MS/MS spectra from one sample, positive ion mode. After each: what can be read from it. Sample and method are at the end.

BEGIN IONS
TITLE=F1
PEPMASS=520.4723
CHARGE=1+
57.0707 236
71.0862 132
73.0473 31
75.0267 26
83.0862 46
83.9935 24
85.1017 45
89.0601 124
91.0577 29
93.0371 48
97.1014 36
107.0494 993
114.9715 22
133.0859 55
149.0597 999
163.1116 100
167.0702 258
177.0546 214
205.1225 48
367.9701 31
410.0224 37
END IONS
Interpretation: [M+NH4]+ of C33H58O3; a weak lead is hexadecyl 3-(3,5-ditert-butyl-4-hydroxyphenyl)propanoate, CCCCCCCCCCCCCCCCOC(=O)CCc1cc(C(C)(C)C)c(O)c(C(C)(C)C)c1 or something close to it. Class: Fatty Acyls. Retention time: 25.0 min.
Peaks: 57.0707: C4H9+; 71.0862: C5H11+; 83.0862: C6H11+; 85.1017: C6H13+; 107.0494: C7H7O+; 149.0597: C9H9O2+; 163.1116: C11H15O+; 167.0702: C9H11O3+; 205.1225: C13H17O2+
Possible structures for C33H58O3 [M+NH4]+ (probability): hexadecyl 3-(3,5-ditert-butyl-4-hydroxyphenyl)propanoate, CCCCCCCCCCCCCCCCOC(=O)CCc1cc(C(C)(C)C)c(O)c(C(C)(C)C)c1: 0.34; CCCCCCCCCCCCCCCCCCCCOC(=O)CCc1ccc(O)c(C(C)(C)C)c1 (in silico): 0.05; octadecyl 3-[4-hydroxy-3,5-di(propan-2-yl)phenyl]propanoate, CCCCCCCCCCCCCCCCCCOC(=O)CCc1cc(C(C)C)c(O)c(C(C)C)c1: 0.04; something else: 0.57

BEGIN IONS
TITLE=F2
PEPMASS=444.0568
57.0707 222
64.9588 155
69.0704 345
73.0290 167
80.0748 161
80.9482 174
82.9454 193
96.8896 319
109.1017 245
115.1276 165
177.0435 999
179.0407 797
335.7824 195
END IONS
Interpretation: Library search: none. No formula scored well. Small ions: 109.1017 C8H13+, 73.0290 C3H5O2+, 69.0704 C5H9+, 57.0707 C4H9+. Retention time: 25.1 min.

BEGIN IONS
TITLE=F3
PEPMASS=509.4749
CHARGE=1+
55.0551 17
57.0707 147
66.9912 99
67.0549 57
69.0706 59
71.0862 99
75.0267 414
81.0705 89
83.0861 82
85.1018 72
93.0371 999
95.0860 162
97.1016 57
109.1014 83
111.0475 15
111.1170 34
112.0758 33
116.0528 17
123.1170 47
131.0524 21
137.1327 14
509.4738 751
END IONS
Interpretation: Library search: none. Formula candidates: C33H65OS+ (85% of fragment height). The first would be C33H64OS as [M+H]+. If C33H65OS+: fragment formulas: 123.1170 C9H15+, 109.1014 C8H13+, 97.1016 C7H13+, 95.0860 C7H11+, 93.0371 C3H9OS+, 85.1018 C6H13+, 83.0861 C6H11+, 81.0705 C6H9+, 75.0267 C3H7S+, 71.0862 C5H11+, 69.0706 C5H9+, 67.0549 C5H7+, 57.0707 C4H9+. Retention time: 25.1 min.

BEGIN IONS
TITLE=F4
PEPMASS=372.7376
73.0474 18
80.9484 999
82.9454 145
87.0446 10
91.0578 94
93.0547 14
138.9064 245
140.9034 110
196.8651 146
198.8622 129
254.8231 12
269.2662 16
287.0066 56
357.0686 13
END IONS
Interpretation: Likely inorganic or metal-containing ion. Retention time: 25.1 min.

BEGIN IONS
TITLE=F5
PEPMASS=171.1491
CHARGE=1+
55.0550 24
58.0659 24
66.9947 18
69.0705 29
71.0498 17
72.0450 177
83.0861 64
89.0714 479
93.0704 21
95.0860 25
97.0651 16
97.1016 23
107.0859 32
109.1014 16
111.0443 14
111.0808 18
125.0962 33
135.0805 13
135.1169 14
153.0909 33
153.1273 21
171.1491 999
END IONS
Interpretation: [M+H]+ of C9H18N2O; a weak lead is 3-Cyclohexyl-1,1-dimethylurea, CN(C)C(=O)NC1CCCCC1 or something close to it. Retention time: 25.1 min.
Peaks: 55.0550: C4H7+; 58.0659: C3H8N+; 69.0705: C5H9+; 72.0450: C3H6NO+; 83.0861: C6H11+; 89.0714: C3H9N2O+; 93.0704: C7H9+; 95.0860: C7H11+; 97.1016: C7H13+; 107.0859: C8H11+; 125.0962: C8H13O+; 171.1491: C9H19N2O+ precursor
Possible structures for C9H18N2O [M+H]+ (probability): 3-Cyclohexyl-1,1-dimethylurea, CN(C)C(=O)NC1CCCCC1: 0.32; something else: 0.68

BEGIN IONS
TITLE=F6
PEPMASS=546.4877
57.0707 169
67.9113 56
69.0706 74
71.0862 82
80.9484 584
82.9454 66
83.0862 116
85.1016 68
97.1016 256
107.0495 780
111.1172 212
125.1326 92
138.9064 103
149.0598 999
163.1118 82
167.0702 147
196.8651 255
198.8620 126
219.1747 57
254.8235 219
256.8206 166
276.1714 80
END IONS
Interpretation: Best ion formula, uncertain: C35H64NO3+. Retention time: 25.1 min.
Peaks: 57.0707: C4H9+; 69.0706: C5H9+; 71.0862: C5H11+; 83.0862: C6H11+; 85.1016: C6H13+; 97.1016: C7H13+; 107.0495: C7H7O+; 111.1172: C8H15+; 125.1326: C9H17+; 149.0598: C9H9O2+; 163.1118: C11H15O+; 167.0702: C9H11O3+; 219.1747: C15H23O+
Possible structures for C35H60O3 [M+NH4]+ (probability): CCCCCCCCCCCCCCCCC=COC(=O)CCc1cc(C(C)(C)C)c(O)c(C(C)(C)C)c1: 0.07; CCCCCCCCC=CCCCCCCCCOC(=O)CCc1cc(C(C)(C)C)c(O)c(C(C)(C)C)c1: 0.07; [(Z)-19-(2-hydroxyphenyl)nonadec-9-enyl] decanoate, CCCCCCCCCC(=O)OCCCCCCCCC=CCCCCCCCCCc1ccccc1O: 0.06; something else: 0.80

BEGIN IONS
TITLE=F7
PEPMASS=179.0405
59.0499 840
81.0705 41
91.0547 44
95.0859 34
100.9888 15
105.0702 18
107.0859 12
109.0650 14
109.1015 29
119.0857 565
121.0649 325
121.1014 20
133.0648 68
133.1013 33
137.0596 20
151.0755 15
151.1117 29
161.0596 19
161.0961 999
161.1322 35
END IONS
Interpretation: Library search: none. No formula scored well. Retention time: 25.2 min.

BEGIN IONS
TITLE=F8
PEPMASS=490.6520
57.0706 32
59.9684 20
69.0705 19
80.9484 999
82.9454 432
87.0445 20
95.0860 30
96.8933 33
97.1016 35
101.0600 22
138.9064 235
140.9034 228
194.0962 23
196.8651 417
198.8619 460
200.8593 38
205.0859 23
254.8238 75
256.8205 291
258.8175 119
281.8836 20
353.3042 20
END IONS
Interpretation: Likely inorganic or metal-containing ion. Retention time: 25.2 min.

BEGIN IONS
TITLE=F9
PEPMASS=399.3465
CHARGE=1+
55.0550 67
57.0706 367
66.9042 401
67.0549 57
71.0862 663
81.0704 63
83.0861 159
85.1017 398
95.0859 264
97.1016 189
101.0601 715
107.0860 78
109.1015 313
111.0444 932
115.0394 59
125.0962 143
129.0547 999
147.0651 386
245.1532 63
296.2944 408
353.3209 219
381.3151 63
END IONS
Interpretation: Ion C24H47O4+, likely [M+H]+ of C24H46O4; structure open. Class: Fatty Acyls. Retention time: 25.2 min.
Peaks: 55.0550: C4H7+; 57.0706: C4H9+; 67.0549: C5H7+; 71.0862: C5H11+; 81.0704: C6H9+; 83.0861: C6H11+; 85.1017: C6H13+; 95.0859: C7H11+; 97.1016: C7H13+; 101.0601: C5H9O2+; 107.0860: C8H11+; 109.1015: C8H13+; 111.0444: C6H7O2+; 115.0394: C5H7O3+; 125.0962: C8H13O+; 129.0547: C6H9O3+; 147.0651: C6H11O4+
Possible structures for C24H46O4 [M+H]+ (probability): bis(7-methyloctyl) hexanedioate, CC(C)CCCCCCOC(=O)CCCCC(=O)OCCCCCCC(C)C: 0.16; dinonyl hexanedioate, CCCCCCCCCOC(=O)CCCCC(=O)OCCCCCCCCC: 0.03; something else: 0.81

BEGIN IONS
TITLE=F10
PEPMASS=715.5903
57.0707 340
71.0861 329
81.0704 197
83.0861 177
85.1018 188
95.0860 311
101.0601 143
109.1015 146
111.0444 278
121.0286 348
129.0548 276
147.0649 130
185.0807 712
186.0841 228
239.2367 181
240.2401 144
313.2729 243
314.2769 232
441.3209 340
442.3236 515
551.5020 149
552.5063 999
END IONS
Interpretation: Best ion formula, uncertain: C41H80NO8+. What was isolated is the M+1 isotope of that ion. Retention time: 25.2 min.

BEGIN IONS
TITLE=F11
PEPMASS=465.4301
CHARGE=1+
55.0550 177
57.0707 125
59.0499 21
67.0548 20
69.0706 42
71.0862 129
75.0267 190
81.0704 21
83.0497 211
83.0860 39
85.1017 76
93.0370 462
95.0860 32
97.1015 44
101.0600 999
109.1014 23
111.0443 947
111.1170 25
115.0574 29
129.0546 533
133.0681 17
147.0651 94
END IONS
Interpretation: Best ion formula, uncertain: C30H57O3+. Retention time: 25.2 min.
Peaks: 55.0550: C4H7+; 57.0707: C4H9+; 69.0706: C5H9+; 71.0862: C5H11+; 83.0497: C5H7O+; 85.1017: C6H13+; 97.1015: C7H13+; 101.0600: C5H9O2+; 111.0443: C6H7O2+; 129.0546: C6H9O3+

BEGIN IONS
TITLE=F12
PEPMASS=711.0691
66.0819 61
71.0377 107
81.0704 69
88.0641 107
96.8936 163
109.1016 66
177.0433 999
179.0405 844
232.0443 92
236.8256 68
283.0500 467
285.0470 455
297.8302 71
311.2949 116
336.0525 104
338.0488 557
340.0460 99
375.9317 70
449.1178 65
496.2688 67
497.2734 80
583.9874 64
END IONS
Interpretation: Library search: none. No formula scored well. Small ions: 109.1016 C8H13+, 81.0704 C6H9+. Retention time: 25.3 min.

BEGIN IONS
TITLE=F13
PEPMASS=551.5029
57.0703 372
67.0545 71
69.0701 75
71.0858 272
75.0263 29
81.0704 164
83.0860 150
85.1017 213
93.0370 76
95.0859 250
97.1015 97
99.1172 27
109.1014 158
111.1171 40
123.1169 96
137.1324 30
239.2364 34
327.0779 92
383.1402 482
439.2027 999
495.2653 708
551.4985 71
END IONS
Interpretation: Ion formula C35H67O4+; adduct and structure open. Some main peaks are unassigned, so the spectrum may be mixed. Retention time: 25.3 min.

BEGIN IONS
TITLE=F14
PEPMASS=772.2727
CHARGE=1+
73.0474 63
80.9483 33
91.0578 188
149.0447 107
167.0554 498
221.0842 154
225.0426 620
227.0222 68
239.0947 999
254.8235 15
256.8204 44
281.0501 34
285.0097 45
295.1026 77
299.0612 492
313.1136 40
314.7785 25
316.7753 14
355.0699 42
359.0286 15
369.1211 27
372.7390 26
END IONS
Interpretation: Likely siloxane background ion. Retention time: 25.3 min.

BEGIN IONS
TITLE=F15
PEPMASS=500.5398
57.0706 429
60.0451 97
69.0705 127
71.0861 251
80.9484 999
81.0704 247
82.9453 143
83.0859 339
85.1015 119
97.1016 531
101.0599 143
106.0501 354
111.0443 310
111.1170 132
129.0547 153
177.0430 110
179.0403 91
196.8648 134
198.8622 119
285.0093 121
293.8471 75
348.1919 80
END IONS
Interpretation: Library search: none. No formula scored well. Small ions: 129.0547 C6H9O3+, 111.1170 C8H15+, 111.0443 C6H7O2+, 106.0501 C3H8NO3+, 101.0599 C5H9O2+, 97.1016 C7H13+, 85.1015 C6H13+, 83.0859 C6H11+, 81.0704 C6H9+, 71.0861 C5H11+, 69.0705 C5H9+, 60.0451 C2H6NO+, 57.0706 C4H9+. Retention time: 25.4 min.

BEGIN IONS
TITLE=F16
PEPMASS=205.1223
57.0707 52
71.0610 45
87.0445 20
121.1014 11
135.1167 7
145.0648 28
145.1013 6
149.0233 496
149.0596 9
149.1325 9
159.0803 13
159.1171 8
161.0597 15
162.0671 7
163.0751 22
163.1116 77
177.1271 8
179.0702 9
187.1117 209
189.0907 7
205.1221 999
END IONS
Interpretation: Best ion formula, uncertain: C13H17O2+. May be an in-source fragment. Retention time: 25.4 min.

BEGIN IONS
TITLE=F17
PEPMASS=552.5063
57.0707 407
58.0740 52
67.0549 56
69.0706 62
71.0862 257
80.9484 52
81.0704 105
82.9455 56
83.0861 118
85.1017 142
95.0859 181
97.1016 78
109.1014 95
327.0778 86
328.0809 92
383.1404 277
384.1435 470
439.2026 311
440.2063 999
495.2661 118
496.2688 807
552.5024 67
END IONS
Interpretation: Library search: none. No formula scored well. Small ions: 109.1014 C8H13+, 97.1016 C7H13+, 95.0859 C7H11+, 85.1017 C6H13+, 83.0861 C6H11+, 81.0704 C6H9+, 71.0862 C5H11+, 69.0706 C5H9+, 67.0549 C5H7+, 57.0707 C4H9+. Retention time: 25.4 min.

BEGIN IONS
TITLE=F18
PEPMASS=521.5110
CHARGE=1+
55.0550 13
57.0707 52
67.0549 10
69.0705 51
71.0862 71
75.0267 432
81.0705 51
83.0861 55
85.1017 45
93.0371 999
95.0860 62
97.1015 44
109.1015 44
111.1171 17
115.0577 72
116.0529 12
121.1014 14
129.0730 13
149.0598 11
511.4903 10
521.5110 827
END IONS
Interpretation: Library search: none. No formula scored well. Small ions: 95.0860 C7H11+, 83.0861 C6H11+, 81.0705 C6H9+, 71.0862 C5H11+, 69.0705 C5H9+, 57.0707 C4H9+. Retention time: 25.5 min.

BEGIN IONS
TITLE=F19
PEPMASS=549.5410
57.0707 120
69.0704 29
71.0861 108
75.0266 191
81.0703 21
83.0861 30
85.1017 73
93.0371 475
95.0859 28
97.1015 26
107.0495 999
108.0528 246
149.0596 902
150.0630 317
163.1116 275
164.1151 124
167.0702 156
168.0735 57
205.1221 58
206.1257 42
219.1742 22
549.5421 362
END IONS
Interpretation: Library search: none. No formula scored well. Small ions: 107.0495 C7H7O+, 85.1017 C6H13+, 71.0861 C5H11+, 57.0707 C4H9+. Retention time: 25.6 min.

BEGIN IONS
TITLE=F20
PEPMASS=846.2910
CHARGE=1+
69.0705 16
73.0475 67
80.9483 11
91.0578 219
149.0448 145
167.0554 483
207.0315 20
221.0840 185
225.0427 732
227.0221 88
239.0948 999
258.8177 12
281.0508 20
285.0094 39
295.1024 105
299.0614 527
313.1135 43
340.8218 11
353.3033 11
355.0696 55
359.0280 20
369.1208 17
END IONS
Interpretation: Likely siloxane background ion. Retention time: 25.6 min.

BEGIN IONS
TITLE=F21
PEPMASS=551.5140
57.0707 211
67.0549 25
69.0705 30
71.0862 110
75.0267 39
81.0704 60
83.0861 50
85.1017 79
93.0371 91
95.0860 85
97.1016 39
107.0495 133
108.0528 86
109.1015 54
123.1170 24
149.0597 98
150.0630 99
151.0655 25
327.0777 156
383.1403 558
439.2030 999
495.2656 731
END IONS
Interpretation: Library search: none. No formula scored well. Small ions: 109.1015 C8H13+, 107.0495 C7H7O+, 95.0860 C7H11+, 85.1017 C6H13+, 81.0704 C6H9+, 71.0862 C5H11+, 57.0707 C4H9+. Retention time: 25.7 min.

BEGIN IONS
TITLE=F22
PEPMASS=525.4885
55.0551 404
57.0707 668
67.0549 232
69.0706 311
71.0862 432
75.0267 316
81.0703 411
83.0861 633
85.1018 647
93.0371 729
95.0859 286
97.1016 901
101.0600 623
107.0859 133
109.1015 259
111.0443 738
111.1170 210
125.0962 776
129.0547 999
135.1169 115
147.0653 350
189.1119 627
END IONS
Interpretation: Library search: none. Formula candidates: C33H65O4+ (90% of fragment height). The first would be C33H64O4 as [M+H]+. If C33H65O4+: fragment formulas: 189.1119 C9H17O4+, 147.0653 C6H11O4+, 135.1169 C10H15+, 129.0547 C6H9O3+, 125.0962 C8H13O+, 111.1170 C8H15+, 111.0443 C6H7O2+, 109.1015 C8H13+, 107.0859 C8H11+, 101.0600 C5H9O2+, 97.1016 C7H13+, 95.0859 C7H11+, 85.1018 C6H13+, 83.0861 C6H11+, 81.0703 C6H9+, 71.0862 C5H11+, 69.0706 C5H9+, 67.0549 C5H7+, 57.0707 C4H9+, 55.0551 C4H7+. Retention time: 25.8 min.

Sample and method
Mass spectrometer: Q Exactive
Run details: run type: blank
Dataset: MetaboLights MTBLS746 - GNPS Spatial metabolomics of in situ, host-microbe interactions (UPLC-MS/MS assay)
Tags: GNPS Metabolomics MetaboLights
Accession: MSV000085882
